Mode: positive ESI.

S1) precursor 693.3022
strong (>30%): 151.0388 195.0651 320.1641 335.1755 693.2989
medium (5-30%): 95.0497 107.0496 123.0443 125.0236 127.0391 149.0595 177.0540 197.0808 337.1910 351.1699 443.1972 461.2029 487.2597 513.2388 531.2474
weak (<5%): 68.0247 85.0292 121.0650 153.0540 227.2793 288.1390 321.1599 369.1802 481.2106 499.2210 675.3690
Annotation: Losses from the precursor: C6H10O5 to 531.2474, C6H12O6 to 513.2388. Low-mass fragments fit 127.0391 C6H7O3+, 125.0236 C6H5O3+, 123.0443 C7H7O2+, 107.0496 C7H7O+, 95.0497 C6H7O+. Tentative formulas, best first: C37H45N2O11+, score 0.09. Retention 274 s.

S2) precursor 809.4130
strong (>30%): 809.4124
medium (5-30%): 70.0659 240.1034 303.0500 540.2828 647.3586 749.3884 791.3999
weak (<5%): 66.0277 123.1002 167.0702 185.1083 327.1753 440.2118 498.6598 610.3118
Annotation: Best ion formula, uncertain: C46H57N4O9+. Confidence 0.72. Retention 275 s.
Peak assignments: 809.4124: C46H57N4O9+ (precursor); 791.3999: C46H55N4O8+ loss of H2O; 749.3884: C44H53N4O7+ loss of C2H4O2; 610.3118: C33H44N3O8+ loss of C13H13NO; 540.2828: C30H40N2O7+•; 440.2118: C31H26N3+; 185.1083: C12H13N2+; 167.0702: C9H11O3+; 70.0659: C4H8N+
Ranked candidates for C46H56N4O9 [M+H]+: CCC1(O)CN2CCC34C(=Nc5ccccc53)C(C(=O)OC)(c3cc5c(cc3OC)N(C)C3C(O)(C(=O)OC)C(OC(C)=O)C6(CC)C=CCN7CCC53C76)CC(C2)C14 16%; CCC1(O)CC2CN(CCc3c([nH]c4ccccc34)C(C(=O)OC)(c3cc4c(cc3OC)N(C=O)C3C(O)(C(C)=O)C(OC(C)=O)C5(CC)C=CCN6CCC43C65)C2)C1 6%; CCC1(O)CC2CN(CCc3c([nH]c4ccccc34)C(C(C)=O)(c3cc4c(cc3OC)N(C=O)C3C(O)(C(=O)OC)C(OC(C)=O)C5(CC)C=CCN6CCC43C65)C2)C1 6%; CCC12C=CCN3CCC4(c5cc(C6(C(=O)OC)CC7CN(CCc8c6[nH]c6ccccc86)CC(C)(O)C7)c(OC)cc5N(C=O)C4C(C)(C(=O)OC)C1OC(C)=O)C32 5%; CCC1=CC2CC(C(=O)OC)(c3cc4c(cc3OC)N(C)C3C(O)(C(=O)OC)C(OC(C)=O)C5(CC)C=CCN6CCC43C65)c3[nH]c4ccccc4c3CC[N+]([O-])(C1)C2 (in silico) 3%; none of these 64%

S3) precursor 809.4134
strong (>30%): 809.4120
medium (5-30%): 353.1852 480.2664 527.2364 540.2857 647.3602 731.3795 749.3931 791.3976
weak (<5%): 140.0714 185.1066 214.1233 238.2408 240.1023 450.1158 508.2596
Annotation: C46H57N4O9+; most likely C46H56N4O9 as [M+H]+. No structure assigned. Confidence 0.95. Retention 276 s.
Peak assignments: 809.4120: C46H57N4O9+ (precursor); 749.3931: C44H53N4O7+ loss of C2H4O2; 731.3795: C44H51N4O6+ loss of C2H6O3; 647.3602: C40H47N4O4+ loss of C6H10O5; 540.2857: C33H38N3O4+; 508.2596: C32H34N3O3+; 450.1158: C22H18N4O7+•; 353.1852: C21H25N2O3+; 240.1023: C15H14NO2+; 214.1233: C14H16NO+; 185.1066: C12H13N2+; 140.0714: C7H10NO2+
Ranked candidates for C46H56N4O9 [M+H]+: CCC1(O)CN2CCc3c([nH]c4ccccc34)C1C(C=C(C(=O)OC)c1cc3c(cc1OC)N(C)C1C(O)(C(=O)OC)C(OC(C)=O)C4(CC)C=CCN5CCC31C54)C2 11%; Leurosine, CCC12CN3CCc4c([nH]c5ccccc45)C(C(=O)OC)(c4cc5c(cc4OC)N(C)C4C(O)(C(=O)OC)C(OC(C)=O)C6(CC)C=CCN7CCC54C76)CC(C3)C1O2 5%; CCC1(O)CN2CCC34C(=Nc5ccccc53)C(C(=O)OC)(c3cc5c(cc3OC)N(C)C3C(O)(C(=O)OC)C(OC(C)=O)C6(CC)C=CCN7CCC53C76)CC(C2)C14 4%; none of these 80%

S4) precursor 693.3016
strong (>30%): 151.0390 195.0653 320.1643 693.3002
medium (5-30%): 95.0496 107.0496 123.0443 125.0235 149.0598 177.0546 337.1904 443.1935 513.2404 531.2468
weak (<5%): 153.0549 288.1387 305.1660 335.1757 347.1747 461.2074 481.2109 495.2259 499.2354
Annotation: Losses from the precursor: C6H12O6 to 513.2404. Low-mass fragments fit 125.0235 C6H5O3+, 123.0443 C7H7O2+, 107.0496 C7H7O+, 95.0496 C6H7O+. Retention 278 s.

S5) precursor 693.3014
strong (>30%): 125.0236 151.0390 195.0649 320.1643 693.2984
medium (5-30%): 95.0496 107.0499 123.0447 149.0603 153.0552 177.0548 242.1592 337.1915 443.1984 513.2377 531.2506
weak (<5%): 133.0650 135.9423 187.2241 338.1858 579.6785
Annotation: Losses from the precursor: C6H10O5 to 531.2506, C6H12O6 to 513.2377. Low-mass fragments fit 153.0552 C8H9O3+, 125.0236 C6H5O3+, 123.0447 C7H7O2+, 107.0499 C7H7O+, 95.0496 C6H7O+. Retention 279 s.

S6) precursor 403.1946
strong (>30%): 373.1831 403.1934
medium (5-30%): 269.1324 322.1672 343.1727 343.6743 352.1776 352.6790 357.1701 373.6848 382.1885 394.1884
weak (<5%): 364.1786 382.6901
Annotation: Losses from the precursor: CH2O to 373.1831, C2H4O2 to 343.1727. Retention 280 s.

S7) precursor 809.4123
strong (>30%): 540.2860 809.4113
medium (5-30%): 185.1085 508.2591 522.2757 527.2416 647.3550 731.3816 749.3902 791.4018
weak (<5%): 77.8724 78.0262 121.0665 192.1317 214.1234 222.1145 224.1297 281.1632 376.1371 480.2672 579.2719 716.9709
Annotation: C46H57N4O9+; most likely C46H56N4O9 as [M+H]+. No structure assigned. Confidence 0.97. Retention 280 s.
Peak assignments: 809.4113: C46H57N4O9+ (precursor); 791.4018: C46H55N4O8+ loss of H2O; 749.3902: C44H53N4O7+ loss of C2H4O2; 731.3816: C44H51N4O6+ loss of C2H6O3; 647.3550: C37H49N3O7+•; 540.2860: C33H38N3O4+; 522.2757: C33H36N3O3+; 508.2591: C32H34N3O3+; 376.1371: C14H22N3O9+; 222.1145: C15H14N2+•; 214.1234: C14H16NO+
Ranked candidates for C46H56N4O9 [M+H]+: CCC1(O)CN2CCc3c([nH]c4ccccc34)C1C(C=C(C(=O)OC)c1cc3c(cc1OC)N(C)C1C(O)(C(=O)OC)C(OC(C)=O)C4(CC)C=CCN5CCC31C54)C2 11%; Leurosine, CCC12CN3CCc4c([nH]c5ccccc45)C(C(=O)OC)(c4cc5c(cc4OC)N(C)C4C(O)(C(=O)OC)C(OC(C)=O)C6(CC)C=CCN7CCC54C76)CC(C3)C1O2 5%; CCC1(O)CN2CCC34C(=Nc5ccccc53)C(C(=O)OC)(c3cc5c(cc3OC)N(C)C3C(O)(C(=O)OC)C(OC(C)=O)C6(CC)C=CCN7CCC53C76)CC(C2)C14 4%; none of these 80%

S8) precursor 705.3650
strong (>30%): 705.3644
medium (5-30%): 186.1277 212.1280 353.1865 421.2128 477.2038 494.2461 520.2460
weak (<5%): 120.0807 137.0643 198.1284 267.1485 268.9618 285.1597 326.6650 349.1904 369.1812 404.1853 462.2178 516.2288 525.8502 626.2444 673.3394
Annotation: Best ion formula, uncertain: C42H49N4O6+. Confidence 0.61. Retention 281 s.
Peak assignments: 705.3644: C42H49N4O6+ (precursor); 673.3394: C41H45N4O5+ loss of CH4O; 516.2288: C33H30N3O3+ loss of C9H19NO3; 477.2038: C27H29N2O6+; 462.2178: C30H28N3O2+; 421.2128: C25H29N2O4+; 404.1853: C25H26NO4+; 369.1812: C21H25N2O4+; 353.1865: C21H25N2O3+; 349.1904: C22H25N2O2+; 285.1597: C17H21N2O2+; 267.1485: C17H19N2O+; 212.1280: C11H18NO3+; 198.1284: C14H16N+; 186.1277: C13H16N+; 120.0807: C8H10N+

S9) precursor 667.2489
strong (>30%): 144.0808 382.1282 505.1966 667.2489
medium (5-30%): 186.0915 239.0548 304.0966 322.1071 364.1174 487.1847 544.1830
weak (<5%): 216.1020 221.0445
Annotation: Best ion formula, uncertain: C34H39N2O12+. Confidence 0.68. Retention 284 s.
Peak assignments: 667.2489: C34H39N2O12+ (precursor); 544.1830: C27H30NO11+ loss of C7H9NO; 505.1966: C28H29N2O7+ loss of C6H10O5; 382.1282: C21H20NO6+; 364.1174: C21H18NO5+; 322.1071: C19H16NO4+; 304.0966: C19H14NO3+; 239.0548: C11H11O6+; 216.1020: C13H14NO2+; 186.0915: C12H12NO+; 144.0808: C10H10N+

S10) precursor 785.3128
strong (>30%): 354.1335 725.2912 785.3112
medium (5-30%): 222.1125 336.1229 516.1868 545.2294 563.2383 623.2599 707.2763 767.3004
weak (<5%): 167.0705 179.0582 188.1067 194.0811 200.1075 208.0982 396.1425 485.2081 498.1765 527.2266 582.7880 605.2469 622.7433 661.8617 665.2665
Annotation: Losses from the precursor: H2O to 767.3004, C2H4O2 to 725.2912, C6H10O5 to 623.2599. Retention 285 s.

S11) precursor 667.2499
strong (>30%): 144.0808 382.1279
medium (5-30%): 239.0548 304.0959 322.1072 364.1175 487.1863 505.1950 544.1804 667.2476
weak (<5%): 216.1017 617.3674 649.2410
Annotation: Best ion formula, uncertain: C34H39N2O12+. Confidence 0.68. Retention 286 s.
Peak assignments: 667.2476: C34H39N2O12+ (precursor); 544.1804: C27H30NO11+ loss of C7H9NO; 487.1863: C28H27N2O6+ loss of C6H12O6; 382.1279: C21H20NO6+; 364.1175: C21H18NO5+; 322.1072: C19H16NO4+; 304.0959: C19H14NO3+; 239.0548: C11H11O6+; 216.1017: C13H14NO2+; 144.0808: C10H10N+

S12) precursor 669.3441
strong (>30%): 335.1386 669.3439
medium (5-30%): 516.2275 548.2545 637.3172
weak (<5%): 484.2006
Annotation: Best ion formula, uncertain: C42H45N4O4+. This scan alone may not settle the call. Confidence 0.72. Retention 287 s.
Peak assignments: 669.3439: C42H45N4O4+ (precursor); 637.3172: C41H41N4O3+ loss of CH4O; 548.2545: C34H34N3O4+ loss of C8H11N; 516.2275: C33H30N3O3+ loss of C9H15NO; 335.1386: C20H19N2O3+
Ranked candidates for C42H44N4O4 [M+H]+: CCC12C=CCN3CCC4(C(=C(C(=O)OC)C1)Nc1ccc(C5CC67c8ccccc8NC68C=CC6(C=CCN5C67)CC8C(=O)OC)cc14)C32 (in silico) 10%; none of these 90%

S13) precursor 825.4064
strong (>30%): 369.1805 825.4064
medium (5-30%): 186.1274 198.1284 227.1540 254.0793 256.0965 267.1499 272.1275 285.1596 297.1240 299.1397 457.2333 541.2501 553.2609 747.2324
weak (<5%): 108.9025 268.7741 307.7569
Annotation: C46H57N4O10+; most likely C46H56N4O10 as [M+H]+. No structure assigned. Confidence 0.83. Retention 287 s.
Peak assignments: 825.4064: C46H57N4O10+ (precursor); 553.2609: C35H37O6+; 457.2333: C25H33N2O6+; 369.1805: C21H25N2O4+; 299.1397: C17H19N2O3+; 297.1240: C17H17N2O3+; 285.1596: C17H21N2O2+; 272.1275: C16H18NO3+; 267.1499: C17H19N2O+; 256.0965: C15H14NO3+; 227.1540: C15H19N2+; 198.1284: C14H16N+; 186.1274: C13H16N+

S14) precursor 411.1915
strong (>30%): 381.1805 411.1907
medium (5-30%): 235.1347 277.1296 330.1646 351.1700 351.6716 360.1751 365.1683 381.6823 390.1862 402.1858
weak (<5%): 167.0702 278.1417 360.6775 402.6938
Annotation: Best ion formula, uncertain: C23H27N2O5+. Confidence 0.63. Retention 288 s.
Peak assignments: 411.1907: C23H27N2O5+ (precursor); 381.1805: C22H25N2O4+ loss of CH2O; 351.1700: C21H23N2O3+ loss of C2H4O2

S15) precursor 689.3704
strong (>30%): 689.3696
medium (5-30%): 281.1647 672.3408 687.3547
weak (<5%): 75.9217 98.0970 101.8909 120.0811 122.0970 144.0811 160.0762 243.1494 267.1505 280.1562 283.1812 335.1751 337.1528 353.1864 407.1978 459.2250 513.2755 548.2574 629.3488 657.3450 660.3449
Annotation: Best ion formula, uncertain: C42H49N4O5+. Confidence 0.69. Retention 289 s.
Peak assignments: 689.3696: C42H49N4O5+ (precursor); 672.3408: C42H46N3O5+ loss of NH3; 660.3449: C41H46N3O5+ loss of CH3N; 657.3450: C41H45N4O4+ loss of CH4O; 629.3488: C40H45N4O3+ loss of C2H4O2; 513.2755: C32H37N2O4+ loss of C10H12N2O; 407.1978: C24H27N2O4+; 353.1864: C21H25N2O3+; 335.1751: C21H23N2O2+; 283.1812: C18H23N2O+; 281.1647: C18H21N2O+; 267.1505: C17H19N2O+; 243.1494: C15H19N2O+; 160.0762: C10H10NO+; 144.0811: C10H10N+; 122.0970: C8H12N+; 120.0811: C8H10N+; 98.0970: C6H12N+

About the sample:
Sample origin: Catharanthus
Mass spectrometer: Orbitrap Fusion
Study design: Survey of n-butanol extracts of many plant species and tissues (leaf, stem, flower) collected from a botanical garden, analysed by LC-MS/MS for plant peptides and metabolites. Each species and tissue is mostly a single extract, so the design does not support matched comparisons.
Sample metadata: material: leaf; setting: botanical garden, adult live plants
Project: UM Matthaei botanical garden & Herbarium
Keywords: Plant peptides
Repository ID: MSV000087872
